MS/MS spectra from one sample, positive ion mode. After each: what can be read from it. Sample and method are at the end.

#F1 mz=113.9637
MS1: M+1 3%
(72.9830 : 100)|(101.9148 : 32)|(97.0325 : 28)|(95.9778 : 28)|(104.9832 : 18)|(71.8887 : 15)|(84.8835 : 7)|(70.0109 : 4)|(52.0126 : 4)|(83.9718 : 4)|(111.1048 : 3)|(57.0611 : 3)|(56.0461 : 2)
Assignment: Reads as inorganic or metal-containing ion. Confidence 0.65. tR 38 s. Energy setting: 35.

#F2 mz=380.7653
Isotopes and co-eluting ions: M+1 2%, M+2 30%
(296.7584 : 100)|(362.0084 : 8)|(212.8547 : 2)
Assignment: Reads as inorganic or metal-containing ion. Confidence 0.65. tR 322 s. Energy setting: 35.

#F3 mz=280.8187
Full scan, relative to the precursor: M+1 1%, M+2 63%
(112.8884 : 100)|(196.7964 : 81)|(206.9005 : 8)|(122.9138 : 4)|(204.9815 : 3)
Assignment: Reads as inorganic or metal-containing ion. Confidence 0.65. tR 339 s. Energy setting: 35.

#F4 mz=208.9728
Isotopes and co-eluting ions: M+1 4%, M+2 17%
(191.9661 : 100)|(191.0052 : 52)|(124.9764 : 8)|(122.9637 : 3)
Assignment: Reads as inorganic or metal-containing ion. Confidence 0.65. tR 343 s. Energy setting: 35.

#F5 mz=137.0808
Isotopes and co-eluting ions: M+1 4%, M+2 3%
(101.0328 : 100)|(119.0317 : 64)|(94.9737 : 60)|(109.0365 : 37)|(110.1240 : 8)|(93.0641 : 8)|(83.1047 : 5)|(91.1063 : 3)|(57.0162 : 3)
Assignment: Best ion formula, uncertain: C5H13O4+. Much of the strong signal is not assigned to this ion. tR 482 s. Energy setting: 35.

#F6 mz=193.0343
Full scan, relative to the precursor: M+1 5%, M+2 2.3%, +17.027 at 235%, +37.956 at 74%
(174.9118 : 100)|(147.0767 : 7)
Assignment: Reads as inorganic or metal-containing ion. Confidence 0.65. tR 630 s. Energy setting: 35.

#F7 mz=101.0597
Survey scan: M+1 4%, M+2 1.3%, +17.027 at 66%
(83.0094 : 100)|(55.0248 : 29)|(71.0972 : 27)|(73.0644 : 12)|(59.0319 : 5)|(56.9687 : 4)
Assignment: Best ion formula, uncertain: C5H9O2+. Much of the strong signal is not assigned to this ion. tR 657 s. Energy setting: 35.

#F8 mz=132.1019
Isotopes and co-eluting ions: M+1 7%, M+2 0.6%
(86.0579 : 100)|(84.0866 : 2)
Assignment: The ion is C6H14NO2+. Much of the strong signal is not assigned to this ion. tR 672 s. Energy setting: 35.

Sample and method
Listed for the study as a whole: Physcomitrium patens, blank sample
Mass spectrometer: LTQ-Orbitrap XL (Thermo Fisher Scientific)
Run details: treatment: 18O treatment; tissue: gametophore; organism: Physcomitrium patens; strain: Gransden
Title: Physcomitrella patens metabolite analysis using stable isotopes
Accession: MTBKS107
